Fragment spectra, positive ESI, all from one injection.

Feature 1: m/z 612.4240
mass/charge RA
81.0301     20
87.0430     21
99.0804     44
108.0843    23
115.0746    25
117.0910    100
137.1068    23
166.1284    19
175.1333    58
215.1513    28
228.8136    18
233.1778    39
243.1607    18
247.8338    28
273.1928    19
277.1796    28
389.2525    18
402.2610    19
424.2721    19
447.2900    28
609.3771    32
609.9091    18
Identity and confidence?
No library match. Formula: undetermined. By mass alone: 137.1068 C8H13N2+, 117.0910 C6H13O2+, 99.0804 C6H11O+. Retention time: 522 s.

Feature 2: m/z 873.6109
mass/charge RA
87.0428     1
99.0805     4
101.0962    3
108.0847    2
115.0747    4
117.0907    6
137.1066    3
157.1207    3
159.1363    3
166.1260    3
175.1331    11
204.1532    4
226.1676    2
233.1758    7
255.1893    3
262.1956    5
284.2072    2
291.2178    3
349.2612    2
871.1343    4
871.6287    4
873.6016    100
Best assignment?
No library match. Formula: undetermined. By mass alone: 137.1066 C8H13N2+, 117.0907 C6H13O2+, 101.0962 C6H13O+, 99.0805 C6H11O+. Retention time: 526 s.

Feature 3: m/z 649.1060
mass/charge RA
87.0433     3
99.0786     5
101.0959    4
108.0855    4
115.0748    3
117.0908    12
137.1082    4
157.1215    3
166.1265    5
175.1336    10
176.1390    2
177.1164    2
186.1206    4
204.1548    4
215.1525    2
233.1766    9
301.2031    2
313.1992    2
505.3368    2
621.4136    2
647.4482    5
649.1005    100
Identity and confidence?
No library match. Formula: undetermined. By mass alone: 117.0908 C6H13O2+, 101.0959 C6H13O+, 87.0433 C4H7O2+. Retention time: 517 s.

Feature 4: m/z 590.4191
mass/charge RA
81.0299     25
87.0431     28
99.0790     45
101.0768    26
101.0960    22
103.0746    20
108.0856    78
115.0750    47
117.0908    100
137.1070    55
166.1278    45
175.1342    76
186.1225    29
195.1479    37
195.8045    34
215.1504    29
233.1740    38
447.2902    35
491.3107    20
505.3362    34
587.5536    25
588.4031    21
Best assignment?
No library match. Formula: undetermined. By mass alone: 137.1070 C8H13N2+, 117.0908 C6H13O2+, 115.0750 C6H11O2+, 101.0960 C6H13O+. Retention time: 524 s.

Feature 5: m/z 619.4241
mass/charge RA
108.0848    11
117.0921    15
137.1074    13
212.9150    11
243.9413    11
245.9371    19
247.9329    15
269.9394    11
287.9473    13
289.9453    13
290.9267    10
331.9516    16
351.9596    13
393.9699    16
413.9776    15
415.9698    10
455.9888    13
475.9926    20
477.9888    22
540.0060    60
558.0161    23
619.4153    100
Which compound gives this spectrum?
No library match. Formula: undetermined. By mass alone: 137.1074 C8H13N2+. Retention time: 520 s.

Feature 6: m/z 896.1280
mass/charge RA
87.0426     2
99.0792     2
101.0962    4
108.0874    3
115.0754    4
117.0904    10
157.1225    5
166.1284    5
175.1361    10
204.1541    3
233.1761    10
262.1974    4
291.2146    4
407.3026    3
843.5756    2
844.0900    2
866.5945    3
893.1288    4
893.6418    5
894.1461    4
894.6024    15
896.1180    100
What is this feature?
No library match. Formula: undetermined. By mass alone: 157.1225 C9H17O2+, 115.0754 C6H11O2+, 101.0962 C6H13O+. Retention time: 521 s.

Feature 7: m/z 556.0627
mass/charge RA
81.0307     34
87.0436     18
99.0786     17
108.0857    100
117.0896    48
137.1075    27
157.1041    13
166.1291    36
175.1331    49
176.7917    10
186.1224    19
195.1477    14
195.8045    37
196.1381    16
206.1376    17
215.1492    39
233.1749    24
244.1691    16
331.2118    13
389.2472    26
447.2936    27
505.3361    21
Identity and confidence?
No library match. Formula: undetermined. By mass alone: 137.1075 C8H13N2+, 87.0436 C4H7O2+. Retention time: 520 s.

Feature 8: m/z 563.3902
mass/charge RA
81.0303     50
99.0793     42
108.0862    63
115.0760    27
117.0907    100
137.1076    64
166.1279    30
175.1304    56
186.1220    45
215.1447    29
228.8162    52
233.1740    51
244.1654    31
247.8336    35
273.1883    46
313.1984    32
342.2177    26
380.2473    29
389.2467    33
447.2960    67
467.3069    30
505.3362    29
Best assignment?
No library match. Formula: undetermined. By mass alone: 137.1076 C8H13N2+, 117.0907 C6H13O2+. Retention time: 519 s.

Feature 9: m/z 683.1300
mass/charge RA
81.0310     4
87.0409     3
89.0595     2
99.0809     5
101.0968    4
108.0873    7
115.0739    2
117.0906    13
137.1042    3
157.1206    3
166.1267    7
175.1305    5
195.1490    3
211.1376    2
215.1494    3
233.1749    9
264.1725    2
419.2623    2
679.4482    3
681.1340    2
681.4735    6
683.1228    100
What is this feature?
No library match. Formula: undetermined. By mass alone: 99.0809 C6H11O+, 89.0595 C4H9O2+. Often a marker: 89.0595 (polyethylene glycol unit); isomers are possible. Retention time: 523 s.

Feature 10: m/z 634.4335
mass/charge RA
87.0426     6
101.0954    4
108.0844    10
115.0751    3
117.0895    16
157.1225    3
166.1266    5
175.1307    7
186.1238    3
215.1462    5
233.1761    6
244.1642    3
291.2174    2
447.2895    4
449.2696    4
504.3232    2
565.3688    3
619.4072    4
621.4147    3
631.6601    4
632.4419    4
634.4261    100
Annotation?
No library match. Formula: undetermined. By mass alone: 157.1225 C9H17O2+, 115.0751 C6H11O2+. Retention time: 518 s.

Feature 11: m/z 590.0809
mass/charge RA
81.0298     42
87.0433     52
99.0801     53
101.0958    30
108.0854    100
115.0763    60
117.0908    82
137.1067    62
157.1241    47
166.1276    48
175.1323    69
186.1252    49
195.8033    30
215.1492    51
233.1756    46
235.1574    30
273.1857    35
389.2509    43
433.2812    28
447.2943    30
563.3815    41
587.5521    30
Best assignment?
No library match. Formula: undetermined. By mass alone: 137.1067 C8H13N2+, 117.0908 C6H13O2+, 101.0958 C6H13O+, 99.0801 C6H11O+, 87.0433 C4H7O2+. Retention time: 526 s.

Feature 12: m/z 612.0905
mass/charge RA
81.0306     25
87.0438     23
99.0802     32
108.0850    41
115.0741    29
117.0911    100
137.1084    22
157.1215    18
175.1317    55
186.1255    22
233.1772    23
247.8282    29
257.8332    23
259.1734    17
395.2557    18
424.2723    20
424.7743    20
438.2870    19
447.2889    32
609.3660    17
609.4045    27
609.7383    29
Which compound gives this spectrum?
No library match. Formula: undetermined. By mass alone: 117.0911 C6H13O2+, 99.0802 C6H11O+, 87.0438 C4H7O2+. Retention time: 523 s.

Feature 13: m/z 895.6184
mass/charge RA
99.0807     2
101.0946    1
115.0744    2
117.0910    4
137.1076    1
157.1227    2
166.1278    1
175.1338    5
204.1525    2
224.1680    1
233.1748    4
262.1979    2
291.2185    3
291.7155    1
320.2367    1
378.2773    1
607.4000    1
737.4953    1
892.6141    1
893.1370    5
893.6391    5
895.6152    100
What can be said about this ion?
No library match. Formula: undetermined. By mass alone: 157.1227 C9H17O2+, 137.1076 C8H13N2+, 117.0910 C6H13O2+, 99.0807 C6H11O+. Retention time: 523 s.

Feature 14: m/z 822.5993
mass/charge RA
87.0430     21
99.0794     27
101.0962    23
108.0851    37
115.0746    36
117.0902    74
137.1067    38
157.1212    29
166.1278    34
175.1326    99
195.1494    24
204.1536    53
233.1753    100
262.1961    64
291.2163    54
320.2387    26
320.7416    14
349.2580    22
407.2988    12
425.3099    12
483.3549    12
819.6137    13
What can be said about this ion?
Ion formula probably C47H85NO8P+. A better scan would help confirm this. Retention time: 519 s.
Fragment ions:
- 291.2163 = C15H31O5+
- 233.1753 = C12H25O4+
- 175.1326 = C9H19O3+
- 157.1212 = C9H17O2+
- 117.0902 = C6H13O2+
- 115.0746 = C6H11O2+
- 101.0962 = C6H13O+
- 99.0794 = C6H11O+
- 87.0430 = C4H7O2+

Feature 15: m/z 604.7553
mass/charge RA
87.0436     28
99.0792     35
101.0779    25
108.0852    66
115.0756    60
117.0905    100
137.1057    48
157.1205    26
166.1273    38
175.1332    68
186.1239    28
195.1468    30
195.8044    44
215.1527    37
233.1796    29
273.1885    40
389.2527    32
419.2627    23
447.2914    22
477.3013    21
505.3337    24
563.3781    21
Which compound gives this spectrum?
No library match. Formula: undetermined. By mass alone: 115.0756 C6H11O2+, 87.0436 C4H7O2+. Retention time: 521 s.

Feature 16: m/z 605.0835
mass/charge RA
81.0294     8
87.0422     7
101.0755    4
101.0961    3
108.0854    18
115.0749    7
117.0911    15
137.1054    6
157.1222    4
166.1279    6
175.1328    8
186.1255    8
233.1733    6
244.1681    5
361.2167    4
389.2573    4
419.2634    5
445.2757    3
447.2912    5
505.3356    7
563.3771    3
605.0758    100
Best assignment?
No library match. Formula: undetermined. By mass alone: 157.1222 C9H17O2+, 117.0911 C6H13O2+, 101.0961 C6H13O+. Retention time: 523 s.

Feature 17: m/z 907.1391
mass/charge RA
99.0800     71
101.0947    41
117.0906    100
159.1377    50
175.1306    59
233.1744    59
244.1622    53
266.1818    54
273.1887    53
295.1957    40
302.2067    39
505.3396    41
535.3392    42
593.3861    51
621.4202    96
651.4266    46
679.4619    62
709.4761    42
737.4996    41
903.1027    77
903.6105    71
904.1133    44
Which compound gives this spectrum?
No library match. Formula: undetermined. By mass alone: 159.1377 C9H19O2+. Retention time: 522 s.

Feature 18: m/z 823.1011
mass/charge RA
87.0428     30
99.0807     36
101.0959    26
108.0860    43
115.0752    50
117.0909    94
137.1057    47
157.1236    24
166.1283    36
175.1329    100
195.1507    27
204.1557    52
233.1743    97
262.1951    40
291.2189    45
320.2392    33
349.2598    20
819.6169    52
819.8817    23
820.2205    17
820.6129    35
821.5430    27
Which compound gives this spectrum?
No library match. Formula: undetermined. By mass alone: 117.0909 C6H13O2+, 115.0752 C6H11O2+, 101.0959 C6H13O+, 99.0807 C6H11O+. Retention time: 516 s.

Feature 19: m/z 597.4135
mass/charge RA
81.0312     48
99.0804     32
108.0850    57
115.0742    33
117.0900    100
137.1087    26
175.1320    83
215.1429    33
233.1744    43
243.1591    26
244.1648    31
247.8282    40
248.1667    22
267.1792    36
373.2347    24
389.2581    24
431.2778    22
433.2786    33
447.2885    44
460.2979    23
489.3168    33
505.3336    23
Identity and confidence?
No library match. Formula: undetermined. By mass alone: 99.0804 C6H11O+. Retention time: 525 s.

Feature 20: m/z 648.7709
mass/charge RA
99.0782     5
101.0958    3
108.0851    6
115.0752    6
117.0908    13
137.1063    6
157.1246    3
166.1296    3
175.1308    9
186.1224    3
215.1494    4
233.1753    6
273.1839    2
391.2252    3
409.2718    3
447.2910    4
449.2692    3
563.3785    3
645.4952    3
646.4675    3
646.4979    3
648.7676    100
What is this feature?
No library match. Formula: undetermined. By mass alone: 137.1063 C8H13N2+, 117.0908 C6H13O2+, 115.0752 C6H11O2+, 101.0958 C6H13O+. Retention time: 516 s.

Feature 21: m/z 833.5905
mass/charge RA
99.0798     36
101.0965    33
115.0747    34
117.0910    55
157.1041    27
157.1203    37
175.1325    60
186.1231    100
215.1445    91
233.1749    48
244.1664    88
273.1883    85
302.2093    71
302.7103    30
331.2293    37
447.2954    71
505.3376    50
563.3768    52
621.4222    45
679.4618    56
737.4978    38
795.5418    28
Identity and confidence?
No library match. Formula: undetermined. By mass alone: 117.0910 C6H13O2+, 101.0965 C6H13O+. Retention time: 516 s.

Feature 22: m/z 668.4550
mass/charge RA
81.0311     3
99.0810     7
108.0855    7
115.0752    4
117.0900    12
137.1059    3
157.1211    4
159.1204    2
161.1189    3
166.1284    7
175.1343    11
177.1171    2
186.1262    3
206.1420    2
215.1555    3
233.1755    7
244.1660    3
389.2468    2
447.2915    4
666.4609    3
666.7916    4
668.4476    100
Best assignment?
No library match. Formula: undetermined. By mass alone: 115.0752 C6H11O2+, 99.0810 C6H11O+. Retention time: 525 s.
